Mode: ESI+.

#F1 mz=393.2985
dominant, over 25%: 149.0227 [C8H5O3+]. intermediate, 5 to 25%: 95.0821, 121.0255, 135.1186, 150.0255, 151.0290, 168.0333, 184.0708, 264.2674, 393.2992 [C24H41O4+ (precursor)]. minor, up to 5%: 86.1034, 167.0376, 183.1039, 191.0810, 332.2990, 391.1615, 391.3030.
Assignment: Tentative composition C24H41O4+. May be an in-source fragment. Estimated probability 0.56. RT 9.8 min.

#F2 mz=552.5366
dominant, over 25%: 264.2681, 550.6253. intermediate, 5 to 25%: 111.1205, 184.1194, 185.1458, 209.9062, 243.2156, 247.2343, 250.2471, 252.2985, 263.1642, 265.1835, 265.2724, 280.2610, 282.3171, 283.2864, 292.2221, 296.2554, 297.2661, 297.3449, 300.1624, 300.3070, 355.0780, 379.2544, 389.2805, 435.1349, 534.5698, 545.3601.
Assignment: A weak lead: Cer 35:1;O2, C35H69NO3, [M+H]+. Much of the strong signal is not assigned to this ion. RT 10.1 min.

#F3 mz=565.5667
dominant, over 25%: 282.2774 [C18H36NO+], 310.3108 [C20H40NO+], 327.3394 [C20H43N2O+]. intermediate, 5 to 25%: 125.0695, 133.0952, 143.0844 [C11H11+], 153.1496, 173.0853, 224.7679, 233.1536, 274.0123, 281.2916, 282.1235, 283.2841, 299.3045 [C18H39N2O+], 300.3080, 309.3280 [C20H41N2+], 310.1877, 311.3081 [C19H39N2O+], 312.3270 [C20H42NO+], 312.3727, 318.2710, 328.3397, 329.3408 [C21H45O2+], 371.1609, 562.5115, 562.5634, 563.5098.
Assignment: Tentatively N-[2-(hexadecanoylamino)ethyl]octadecanamide, CCCCCCCCCCCCCCCCCC(=O)NCCNC(=O)CCCCCCCCCCCCCCC or a related isomer (C36H72N2O2, [M+H]+). Estimated probability 0.68. RT 10.1 min.
Structure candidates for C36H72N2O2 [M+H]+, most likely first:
  N-[2-(hexadecanoylamino)ethyl]octadecanamide, CCCCCCCCCCCCCCCCCC(=O)NCCNC(=O)CCCCCCCCCCCCCCC: 0.68
  something else: 0.32

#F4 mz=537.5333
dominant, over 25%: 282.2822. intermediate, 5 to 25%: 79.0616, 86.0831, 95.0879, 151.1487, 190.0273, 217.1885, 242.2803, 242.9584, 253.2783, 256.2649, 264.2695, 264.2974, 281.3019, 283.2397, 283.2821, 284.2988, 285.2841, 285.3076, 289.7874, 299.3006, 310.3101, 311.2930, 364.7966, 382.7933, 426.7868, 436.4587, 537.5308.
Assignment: Tentative composition C34H69N2O2+. This scan alone may not settle the call. Much of the strong signal is not assigned to this ion. RT 10.2 min.

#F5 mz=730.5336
dominant, over 25%: 184.0726, 591.5241. intermediate, 5 to 25%: 89.0612, 123.1119, 150.1410, 164.0030, 171.1371 [C10H19O2+], 195.0167, 303.2145 [C16H31O5+], 308.3067, 319.2254 [C20H31O3+], 477.2111, 563.4592 [C35H64O3P+], 589.5129, 590.5217, 590.6038, 592.5961, 603.5338 [C39H71O4+], 668.4836, 727.9651. minor, up to 5%: 95.0850 [C7H11+], 109.1055, 291.2985, 294.2815 [C19H36NO+], 315.2882 [C19H39O3+], 522.5186, 588.5380 [C38H70NO3+], 681.4410.
Assignment: Tentative composition C40H77NO8P+. Estimated probability 0.74. RT 10.3 min.

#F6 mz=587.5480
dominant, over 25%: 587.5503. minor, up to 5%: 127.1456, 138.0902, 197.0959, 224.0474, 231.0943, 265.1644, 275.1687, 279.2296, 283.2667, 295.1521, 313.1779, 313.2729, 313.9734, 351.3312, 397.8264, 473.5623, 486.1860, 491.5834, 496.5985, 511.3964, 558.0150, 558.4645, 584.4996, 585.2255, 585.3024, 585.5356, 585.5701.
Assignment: Ion formula C36H72N2NaO2+; adduct and structure open. Another ion of the same compound would help confirm this. RT 10.3 min.

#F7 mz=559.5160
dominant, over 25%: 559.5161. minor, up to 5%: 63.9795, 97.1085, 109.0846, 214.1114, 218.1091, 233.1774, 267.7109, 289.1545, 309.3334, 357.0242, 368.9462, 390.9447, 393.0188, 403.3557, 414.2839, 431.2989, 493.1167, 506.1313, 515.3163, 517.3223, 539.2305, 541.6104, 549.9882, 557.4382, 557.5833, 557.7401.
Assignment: Tentative composition C34H68N2NaO2+. Another ion of the same compound would help confirm this. RT 10.5 min.

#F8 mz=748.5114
dominant, over 25%: 99.0834, 157.1215 [C9H17O2+], 184.0726, 206.1415, 605.5491, 606.5466 [C38H72NO4+], 748.5062 [C39H75NO10P+ (precursor)]. intermediate, 5 to 25%: 87.0455 [C4H7O2+], 101.0939, 117.0882, 120.9686 [C2H2O4P+], 137.1083, 141.0537 [C7H9O3+], 158.1276, 185.0767, 189.0857, 237.2874, 308.2945 [C20H38NO+], 309.1764, 388.1359, 418.2548 [C17H41NO8P+], 577.5135, 581.3315, 591.5267, 603.5354, 604.5362, 607.5538, 746.5936.
Assignment: Likely the lipid PS 33:1 (C39H74NO10P, [M+H]+). Estimated probability 0.74. RT 10.7 min.

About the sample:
Mass spectrometer: maXis
Preparation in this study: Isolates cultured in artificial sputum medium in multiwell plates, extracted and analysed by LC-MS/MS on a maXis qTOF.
Run type: pooled QC
Title: CF Strains ASM Media
Repository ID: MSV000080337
